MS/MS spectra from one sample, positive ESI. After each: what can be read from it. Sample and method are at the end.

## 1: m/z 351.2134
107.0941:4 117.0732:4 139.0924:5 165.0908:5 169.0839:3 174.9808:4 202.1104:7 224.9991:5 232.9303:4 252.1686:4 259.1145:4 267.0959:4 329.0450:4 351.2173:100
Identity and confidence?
Ion formula probably C20H31O5+. This scan alone may not settle the call. Retention time: 4.1 min.

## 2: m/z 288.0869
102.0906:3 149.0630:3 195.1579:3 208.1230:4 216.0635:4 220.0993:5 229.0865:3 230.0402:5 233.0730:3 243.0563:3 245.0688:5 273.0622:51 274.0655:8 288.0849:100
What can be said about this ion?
C15H14NO5+; most likely C15H13NO5 as [M+H]+. No structure assigned. This scan alone may not settle the call. Confidence 0.93. Retention time: 4.2 min.
Peak assignments: 216.0635 C12H10NO3+; 229.0865 C14H13O3+; 288.0849 C15H14NO5+ (precursor)

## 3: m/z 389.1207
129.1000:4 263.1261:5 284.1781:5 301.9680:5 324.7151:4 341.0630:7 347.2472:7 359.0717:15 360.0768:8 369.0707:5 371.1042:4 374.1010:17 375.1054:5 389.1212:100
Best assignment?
Ion formula C20H21O8+; adduct and structure open. This scan alone may not settle the call. Retention time: 4.3 min.

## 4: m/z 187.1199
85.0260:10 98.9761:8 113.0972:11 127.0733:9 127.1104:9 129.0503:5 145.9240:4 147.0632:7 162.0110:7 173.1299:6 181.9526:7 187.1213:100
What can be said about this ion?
Ion formula probably C10H16N2Na+. This ion alone may not settle the call. Retention time: 4.4 min.

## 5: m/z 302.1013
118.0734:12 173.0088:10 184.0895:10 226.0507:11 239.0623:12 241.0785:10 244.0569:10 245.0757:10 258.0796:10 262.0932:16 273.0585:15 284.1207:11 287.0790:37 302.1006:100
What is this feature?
Ion formula C16H16NO5+; adduct and structure open. This scan alone may not settle the call. Retention time: 4.4 min.

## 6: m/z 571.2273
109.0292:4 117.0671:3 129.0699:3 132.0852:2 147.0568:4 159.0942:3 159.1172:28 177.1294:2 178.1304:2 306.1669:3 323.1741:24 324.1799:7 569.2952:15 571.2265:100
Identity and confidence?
Fragments with one fitting formula: 159.1172 C12H15+, 129.0699 C10H9+, 109.0292 C6H5O2+. Retention time: 4.6 min.

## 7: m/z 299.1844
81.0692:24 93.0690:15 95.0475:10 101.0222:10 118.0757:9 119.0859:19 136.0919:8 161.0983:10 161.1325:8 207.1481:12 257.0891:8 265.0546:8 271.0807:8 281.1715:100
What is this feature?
Tentatively Artemether, COC1OC2OC3(C)CCC4C(C)CCC(C1C)C24OO3 (C16H26O5, [M+H]+). Confidence 0.58. Retention time: 4.6 min.
Peak assignments: 81.0692 C6H9+; 93.0690 C7H9+; 95.0475 C6H7O+; 101.0222 C4H5O3+; 119.0859 C9H11+; 161.1325 C12H17+; 281.1715 C16H25O4+
Chance of each structure for C16H26O5 [M+H]+: Artemether, COC1OC2OC3(C)CCC4C(C)CCC(C1C)C24OO3 (0.58); other (0.42)

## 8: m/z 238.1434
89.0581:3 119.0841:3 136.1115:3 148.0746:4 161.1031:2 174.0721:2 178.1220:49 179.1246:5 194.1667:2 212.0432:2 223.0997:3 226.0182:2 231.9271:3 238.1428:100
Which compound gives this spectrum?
Ion formula probably C13H20NO3+. Confidence 0.82. Retention time: 4.7 min.
Peak assignments: 119.0841 C9H11+; 136.1115 C9H14N+; 148.0746 C9H10NO+; 178.1220 C11H16NO+; 238.1428 C13H20NO3+ (precursor)

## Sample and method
Organism or sample type: Citrus sinensis
Acquired on: maXis 4G
Preparation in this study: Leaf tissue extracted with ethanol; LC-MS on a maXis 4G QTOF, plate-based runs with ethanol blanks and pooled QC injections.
Extract: ethanol
Material: leaf
Strain: Valencia orange
Data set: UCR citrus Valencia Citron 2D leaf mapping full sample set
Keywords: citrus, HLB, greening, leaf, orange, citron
